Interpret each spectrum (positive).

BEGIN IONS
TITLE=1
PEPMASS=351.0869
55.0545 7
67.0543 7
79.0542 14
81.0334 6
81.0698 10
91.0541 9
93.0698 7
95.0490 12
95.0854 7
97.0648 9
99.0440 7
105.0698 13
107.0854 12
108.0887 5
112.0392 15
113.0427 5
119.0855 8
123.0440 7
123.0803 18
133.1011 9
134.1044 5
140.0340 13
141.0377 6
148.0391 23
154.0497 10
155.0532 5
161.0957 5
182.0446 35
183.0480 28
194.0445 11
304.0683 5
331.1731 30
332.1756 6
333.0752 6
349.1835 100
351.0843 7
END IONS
Tentative composition C20H15O6+. A better scan would help confirm this. Some main peaks are unassigned, so the spectrum may be mixed. RT = 3.9 min

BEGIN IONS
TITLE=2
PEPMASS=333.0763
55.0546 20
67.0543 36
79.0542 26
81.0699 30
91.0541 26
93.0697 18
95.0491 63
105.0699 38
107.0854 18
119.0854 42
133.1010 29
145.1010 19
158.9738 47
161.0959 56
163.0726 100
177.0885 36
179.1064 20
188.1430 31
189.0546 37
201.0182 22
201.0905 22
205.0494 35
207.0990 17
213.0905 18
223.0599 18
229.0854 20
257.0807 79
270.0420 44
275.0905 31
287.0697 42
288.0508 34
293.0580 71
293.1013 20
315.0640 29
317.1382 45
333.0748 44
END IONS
Reads as metal adduct ion. Estimated probability 0.53. RT = 3.9 min

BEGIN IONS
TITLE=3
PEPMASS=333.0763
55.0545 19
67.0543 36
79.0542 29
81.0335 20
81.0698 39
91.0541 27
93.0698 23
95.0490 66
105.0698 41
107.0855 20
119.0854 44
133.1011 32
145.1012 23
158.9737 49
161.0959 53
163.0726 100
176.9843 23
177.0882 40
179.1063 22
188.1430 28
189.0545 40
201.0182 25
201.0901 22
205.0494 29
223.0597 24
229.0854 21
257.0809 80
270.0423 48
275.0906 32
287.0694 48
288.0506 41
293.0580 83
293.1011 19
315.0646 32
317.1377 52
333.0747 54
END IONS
Reads as metal adduct ion. Estimated probability 0.53. RT = 3.9 min

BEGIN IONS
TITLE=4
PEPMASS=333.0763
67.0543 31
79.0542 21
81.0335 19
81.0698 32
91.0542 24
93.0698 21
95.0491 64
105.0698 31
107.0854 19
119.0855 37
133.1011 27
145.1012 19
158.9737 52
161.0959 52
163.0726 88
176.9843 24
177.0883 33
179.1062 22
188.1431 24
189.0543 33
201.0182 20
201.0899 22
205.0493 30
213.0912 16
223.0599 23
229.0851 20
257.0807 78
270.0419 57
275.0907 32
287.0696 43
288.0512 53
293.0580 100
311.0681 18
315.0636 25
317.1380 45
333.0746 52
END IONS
Reads as metal adduct ion. Estimated probability 0.53. RT = 3.9 min

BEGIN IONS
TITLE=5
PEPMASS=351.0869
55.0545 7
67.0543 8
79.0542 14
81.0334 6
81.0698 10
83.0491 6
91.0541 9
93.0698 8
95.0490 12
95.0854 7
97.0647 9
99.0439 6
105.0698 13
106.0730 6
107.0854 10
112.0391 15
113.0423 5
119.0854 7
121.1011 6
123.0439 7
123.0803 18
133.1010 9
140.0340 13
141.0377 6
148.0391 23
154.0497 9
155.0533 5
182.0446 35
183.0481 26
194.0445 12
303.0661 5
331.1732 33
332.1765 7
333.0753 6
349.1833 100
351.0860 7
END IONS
Tentative composition C20H15O6+. A better scan would help confirm this. Some main peaks are unassigned, so the spectrum may be mixed. RT = 3.9 min

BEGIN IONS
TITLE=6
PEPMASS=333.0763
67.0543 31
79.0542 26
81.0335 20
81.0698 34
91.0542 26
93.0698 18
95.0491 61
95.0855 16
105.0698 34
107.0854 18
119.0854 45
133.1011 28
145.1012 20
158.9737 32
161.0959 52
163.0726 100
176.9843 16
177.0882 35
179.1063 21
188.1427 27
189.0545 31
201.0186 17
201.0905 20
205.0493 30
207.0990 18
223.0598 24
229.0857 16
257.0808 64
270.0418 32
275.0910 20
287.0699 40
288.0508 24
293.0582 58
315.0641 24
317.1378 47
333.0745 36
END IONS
Reads as metal adduct ion. Estimated probability 0.53. RT = 3.9 min

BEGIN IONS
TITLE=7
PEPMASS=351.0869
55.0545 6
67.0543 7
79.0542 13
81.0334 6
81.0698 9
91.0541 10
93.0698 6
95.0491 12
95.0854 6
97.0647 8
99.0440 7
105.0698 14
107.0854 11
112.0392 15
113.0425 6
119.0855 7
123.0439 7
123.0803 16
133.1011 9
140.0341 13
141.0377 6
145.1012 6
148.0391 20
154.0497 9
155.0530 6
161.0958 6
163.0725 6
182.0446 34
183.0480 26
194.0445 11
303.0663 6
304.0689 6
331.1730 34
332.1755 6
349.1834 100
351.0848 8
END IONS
Ion formula C20H15O6+; adduct and structure open. A better scan would help confirm this. Some main peaks are unassigned, so the spectrum may be mixed. RT = 3.9 min

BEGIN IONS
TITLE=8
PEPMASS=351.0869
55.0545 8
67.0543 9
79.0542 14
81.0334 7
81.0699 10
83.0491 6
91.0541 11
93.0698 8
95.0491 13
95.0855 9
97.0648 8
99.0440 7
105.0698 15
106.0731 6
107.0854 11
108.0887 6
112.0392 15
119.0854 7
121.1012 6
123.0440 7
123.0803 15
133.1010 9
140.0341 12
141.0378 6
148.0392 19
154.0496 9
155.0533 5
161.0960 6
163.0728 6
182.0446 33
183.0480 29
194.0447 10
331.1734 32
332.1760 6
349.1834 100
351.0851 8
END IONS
Ion formula C20H15O6+; adduct and structure open. A better scan would help confirm this. Some main peaks are unassigned, so the spectrum may be mixed. RT = 3.9 min

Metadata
Instrument: Q Exactive
Run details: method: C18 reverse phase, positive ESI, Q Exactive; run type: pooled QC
Project: Chemical and Genetic Fungal Diversity
